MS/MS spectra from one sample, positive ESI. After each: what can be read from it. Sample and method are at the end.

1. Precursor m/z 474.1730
[70.065,36 C4H8N+; 72.081,11 C4H10N+; 84.081,12 C5H10N+; 86.097,13 C5H12N+; 115.086,3; 129.102,18 C6H13N2O+; 130.087,7 C6H12NO2+; 132.045,3; 141.102,7 C7H13N2O+; 169.097,9 C8H13N2O2+; 259.119,7 C13H15N4O2+; 345.131,100 C15H17N6O4+; 346.135,9]
Call: [M+H]+ of C20H23N7O7; best candidate, uncertain: Folinic acid, Nc1nc(=O)c2c([nH]1)NCC(CNc1ccc(C(=O)NC(CCC(=O)O)C(=O)O)cc1)N2C=O. Confidence 0.51. Retention time: 0.4 min.
Structure candidates for C20H23N7O7 [M+H]+, most likely first: 51% Folinic acid, Nc1nc(=O)c2c([nH]1)NCC(CNc1ccc(C(=O)NC(CCC(=O)O)C(=O)O)cc1)N2C=O; 12% 10-Formyltetrahydrofolate, Nc1nc2c(c(=O)[nH]1)NC(CN(C=O)c1ccc(C(=O)NC(CCC(=O)O)C(=O)O)cc1)CN2; 7% Nc1nc(O)c2c(n1)NC(CNc1ccc(C(=O)NC(CCC(=O)O)C(=O)O)cc1)CN2C=O; 5% CN1C(=O)c2nc(N)nc(=O)n2CC1CNc1ccc(C(=O)NC(CCC(=O)O)C(=O)O)cc1; 5% Nc1nc2c(c(=O)[nH]1)NC(CNc1ccc(C(=O)NC(CCC(=O)O)C(=O)O)cc1)CN2C=O; 20% not listed

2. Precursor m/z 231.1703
[60.081,7 C3H10N+; 69.070,5 C5H9+; 70.066,6 C4H8N+; 85.029,31 C4H5O2+; 86.097,100 C5H12N+; 127.033,11; 173.081,4; 186.106,4; 231.171,4 precursor]
Call: Likely formula C11H22N2O3 ([M+H]+, ion C11H23N2O3+). Class: Carboxylic acids and derivatives. Confidence 0.93. Retention time: 0.4 min.
Structure candidates for C11H22N2O3 [M+H]+, most likely first: 11% H-Ile-Val-OH, CCC(C)C(N)C(=O)NC(C(=O)O)C(C)C; 5% Leucylvaline, CC(C)CC(N)C(=O)NC(C(=O)O)C(C)C; 84% not listed

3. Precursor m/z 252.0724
[70.065,5; 72.081,4; 84.081,6; 86.096,3; 110.071,2; 120.081,10; 129.102,4; 136.062,33 C5H6N5+; 137.046,2; 148.061,5; 154.942,2; 162.078,63 C7H8N5+ loss of C2H2O4; 163.081,3; 172.952,7; 188.057,16 C8H6N5O+ loss of CH2O2 + H2O; 190.963,2; 192.052,34 C7H6N5O2+ loss of C2H4O2; 206.048,4; 206.067,17 C8H8N5O2+ loss of CH2O2; 234.062,19 C9H8N5O3+ loss of H2O; 252.073,100 precursor]
Call: [M+H]+ of C9H9N5O4; best candidate, uncertain: 2-(9H-purin-6-ylamino)butanedioic acid, O=C(O)CC(Nc1ncnc2[nH]cnc12)C(=O)O. Confidence 0.68. Retention time: 0.4 min.
Structure candidates for C9H9N5O4 [M+H]+, most likely first: 68% 2-(9H-purin-6-ylamino)butanedioic acid, O=C(O)CC(Nc1ncnc2[nH]cnc12)C(=O)O; 32% not listed

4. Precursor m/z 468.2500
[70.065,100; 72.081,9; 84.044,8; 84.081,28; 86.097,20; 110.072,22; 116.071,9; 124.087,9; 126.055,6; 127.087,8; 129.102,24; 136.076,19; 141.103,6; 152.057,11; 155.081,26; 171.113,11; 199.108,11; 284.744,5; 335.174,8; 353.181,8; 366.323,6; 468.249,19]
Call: Fragments with one fitting formula: 155.081 C7H11N2O2+, 141.103 C7H13N2O+, 129.102 C6H13N2O+, 127.087 C6H11N2O+, 126.055 C6H8NO2+, 124.087 C6H10N3+, 116.071 C5H10NO2+, 110.072 C5H8N3+, 86.097 C5H12N+, 84.081 C5H10N+, 84.044 C4H6NO+, 72.081 C4H10N+, 70.065 C4H8N+. Candidate ion formulas, none certain: C26H34N3O5+ 0.16. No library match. Retention time: 0.4 min.

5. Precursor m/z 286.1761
[70.065,100 C4H8N+; 72.081,17 C4H10N+; 84.045,5 C4H6NO+; 84.081,13 C5H10N+; 86.097,15 C5H12N+; 110.071,10 C5H8N3+; 129.102,12 C6H13N2O+; 141.102,13 C7H13N2O+; 153.041,10; 169.097,11 C8H13N2O2+; 169.134,12 C9H17N2O+; 173.092,5 C7H13N2O3+; 183.150,10 C10H19N2O+; 189.124,7 C8H17N2O3+ loss of C5H7NO; 286.176,8 precursor]
Call: Ion formula probably C13H24N3O4+. Possibly formed in the source. Confidence 0.77. Retention time: 0.4 min.

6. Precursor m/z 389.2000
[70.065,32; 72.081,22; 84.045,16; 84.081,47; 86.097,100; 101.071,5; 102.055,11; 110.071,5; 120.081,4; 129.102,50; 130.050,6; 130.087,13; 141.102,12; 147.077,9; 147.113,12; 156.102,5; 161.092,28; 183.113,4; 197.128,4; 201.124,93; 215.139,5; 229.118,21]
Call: Fragments with one fitting formula: 161.092 C6H13N2O3+, 156.102 C8H14NO2+, 147.113 C6H15N2O2+, 147.077 C5H11N2O3+, 141.102 C7H13N2O+, 130.087 C6H12NO2+, 130.050 C5H8NO3+, 129.102 C6H13N2O+, 102.055 C4H8NO2+, 101.071 C4H9N2O+, 86.097 C5H12N+, 84.081 C5H10N+, 84.045 C4H6NO+, 72.081 C4H10N+, 70.065 C4H8N+. Formula: undetermined. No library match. Retention time: 0.4 min.

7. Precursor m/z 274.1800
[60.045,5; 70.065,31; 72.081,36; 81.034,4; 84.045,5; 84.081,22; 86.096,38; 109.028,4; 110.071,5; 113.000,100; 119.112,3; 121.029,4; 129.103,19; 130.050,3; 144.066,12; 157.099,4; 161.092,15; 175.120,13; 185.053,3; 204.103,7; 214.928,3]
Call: Fragments with one fitting formula: 86.096 C5H12N+, 84.081 C5H10N+, 84.045 C4H6NO+, 72.081 C4H10N+, 70.065 C4H8N+. Formula: undetermined. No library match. Retention time: 0.5 min.

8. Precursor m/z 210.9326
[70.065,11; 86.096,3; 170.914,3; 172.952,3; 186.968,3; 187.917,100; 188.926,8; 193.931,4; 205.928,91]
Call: Reads as inorganic or metal-containing ion. Confidence 0.80. Retention time: 0.4 min.

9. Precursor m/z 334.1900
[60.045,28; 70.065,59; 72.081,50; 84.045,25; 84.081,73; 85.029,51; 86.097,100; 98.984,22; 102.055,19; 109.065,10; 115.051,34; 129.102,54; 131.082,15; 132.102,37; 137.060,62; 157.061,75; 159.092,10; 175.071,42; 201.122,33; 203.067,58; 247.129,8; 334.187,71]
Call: Fragments with one fitting formula: 159.092 C10H11N2+, 157.061 C6H9N2O3+, 132.102 C6H14NO2+, 131.082 C5H11N2O2+, 129.102 C6H13N2O+, 115.051 C4H7N2O2+, 109.065 C7H9O+, 102.055 C4H8NO2+, 86.097 C5H12N+, 85.029 C4H5O2+, 84.081 C5H10N+, 84.045 C4H6NO+, 72.081 C4H10N+, 70.065 C4H8N+, 60.045 C2H6NO+. Formula: undetermined. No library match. Retention time: 0.4 min.

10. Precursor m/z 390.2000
[60.045,8 C2H6NO+; 70.065,41 C4H8N+; 72.081,23 C4H10N+; 84.044,20 C4H6NO+; 84.081,56 C5H10N+; 86.097,100 C5H12N+; 87.100,5; 102.055,16 C4H8NO2+; 110.071,9 C5H8N3+; 129.102,66 C6H13N2O+; 130.051,16 C5H8NO3+; 130.086,10 C6H12NO2+; 133.061,4 C4H9N2O3+; 147.076,12 C5H11N2O3+; 147.113,17 C6H15N2O2+; 148.060,5 C5H10NO4+; 159.077,4 C6H11N2O3+; 171.113,4; 215.139,22 C10H19N2O3+; 240.134,4 C11H18N3O3+; 243.135,14 C11H19N2O4+; 390.200,4 precursor]
Call: Ion formula probably C15H28N5O7+. A better scan would help confirm this. Confidence 0.65. Retention time: 0.4 min.

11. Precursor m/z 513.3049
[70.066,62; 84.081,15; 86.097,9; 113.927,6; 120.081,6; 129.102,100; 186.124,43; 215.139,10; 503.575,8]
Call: Fragments with one fitting formula: 129.102 C6H13N2O+, 120.081 C8H10N+, 86.097 C5H12N+, 84.081 C5H10N+, 70.066 C4H8N+. Formula: undetermined. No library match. Retention time: 0.5 min.

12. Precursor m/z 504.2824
[70.066,100 C4H8N+; 72.081,30 C4H10N+; 84.045,16 C4H6NO+; 84.081,46 C5H10N+; 86.097,28 C5H12N+; 98.060,21 C5H8NO+; 102.055,9 C4H8NO2+; 110.071,6 C5H8N3+; 116.071,18 C5H10NO2+; 126.055,45 C6H8NO2+; 129.102,50 C6H13N2O+; 130.106,5; 148.061,5 C5H10NO4+; 167.118,8 C9H15N2O+; 187.072,5 C7H11N2O4+; 195.113,23 C10H15N2O2+; 201.124,7 C9H17N2O3+; 213.124,69 C10H17N2O3+; 259.091,6; 310.175,52 C15H24N3O4+; 407.231,21; 504.276,28 precursor]
Call: [M+H]+ of C25H37N5O6; probably O=C(O)C1CCCN1C(=O)C1CCCN1C(=O)C1CCCN1C(=O)C1CCCN1C(=O)C1CCCN1 or a near isomer. Confidence 0.75. Retention time: 0.4 min.
Structure candidates for C25H37N5O6 [M+H]+, most likely first: 75% O=C(O)C1CCCN1C(=O)C1CCCN1C(=O)C1CCCN1C(=O)C1CCCN1C(=O)C1CCCN1; 25% not listed

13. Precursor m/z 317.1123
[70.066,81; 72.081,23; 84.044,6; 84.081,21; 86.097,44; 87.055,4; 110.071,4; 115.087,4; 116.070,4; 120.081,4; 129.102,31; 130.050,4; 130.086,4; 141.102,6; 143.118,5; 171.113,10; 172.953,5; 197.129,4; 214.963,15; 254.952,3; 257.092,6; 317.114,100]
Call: Fragments with one fitting formula: 171.113 C8H15N2O2+, 143.118 C7H15N2O+, 141.102 C7H13N2O+, 129.102 C6H13N2O+, 115.087 C5H11N2O+, 86.097 C5H12N+, 84.081 C5H10N+, 84.044 C4H6NO+, 72.081 C4H10N+, 70.066 C4H8N+. Candidate ion formulas, none certain: C16H17N2O5+ 0.13. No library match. Retention time: 0.5 min.

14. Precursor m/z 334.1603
[60.045,31 C2H6NO+; 60.081,8 C3H10N+; 70.066,57 C4H8N+; 72.081,39 C4H10N+; 84.045,22 C4H6NO+; 84.081,51 C5H10N+; 85.029,61 C4H5O2+; 86.097,100 C5H12N+; 87.056,10 C3H7N2O+; 98.984,9; 110.071,19 C5H8N3+; 115.050,28 C4H7N2O2+; 129.102,49 C6H13N2O+; 131.082,10 C5H11N2O2+; 132.102,57 C6H14NO2+; 137.060,36 C8H9O2+; 157.061,71 C6H9N2O3+; 175.072,52 C6H11N2O4+; 201.123,11 C9H17N2O3+; 203.066,47 C7H11N2O5+; 245.092,9 C13H13N2O3+ loss of H11NO4; 247.129,10 C10H19N2O5+ loss of C3H5NO2]
Call: Likely formula C13H23N3O7 ([M+H]+, ion C13H24N3O7+). Confidence 0.93. Retention time: 0.5 min.
Structure candidates for C13H23N3O7 [M+H]+, most likely first: 28% Ser-Asp-Ile, CCC(C)C(NC(=O)C(CC(=O)O)NC(=O)C(N)CO)C(=O)O; 4% Ser-Asp-Leu, CC(C)CC(NC(=O)C(CC(=O)O)NC(=O)C(N)CO)C(=O)O; 68% not listed

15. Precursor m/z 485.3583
[70.066,25 C4H8N+; 72.081,3; 84.081,11 C5H10N+; 86.097,7 C5H12N+; 102.091,100 C5H12NO+; 110.072,8; 123.117,4 C9H15+; 128.107,3; 129.102,12 C6H13N2O+; 184.170,14 C11H22NO+; 302.197,8 C15H28NO5+; 485.358,43 precursor]
Call: Tentatively CC1(C)CC(OC(=O)CCC(=O)OC2CC(C)(C)N(CCO)C(C)(C)C2)CC(C)(C)N1CCO or a related isomer (C26H48N2O6, [M+H]+). Confidence 0.52. Retention time: 0.4 min.
Structure candidates for C26H48N2O6 [M+H]+, most likely first: 40% CC1(C)CC(OC(=O)CCC(=O)OC2CC(C)(C)N(CCO)C(C)(C)C2)CC(C)(C)N1CCO; 4% CCON1C(C)(C)CC(OC(=O)CCC(=O)OC2CC(C)(C)N(OCC)C(C)(C)C2)CC1(C)C; 56% not listed

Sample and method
Organism or sample type: Mus musculus
MS platform: Q Exactive
Material: duodenum
Extract: methanol-water (1:1)
Method: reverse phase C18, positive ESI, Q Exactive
Project: ABX 3D Mouse Plates 1-16
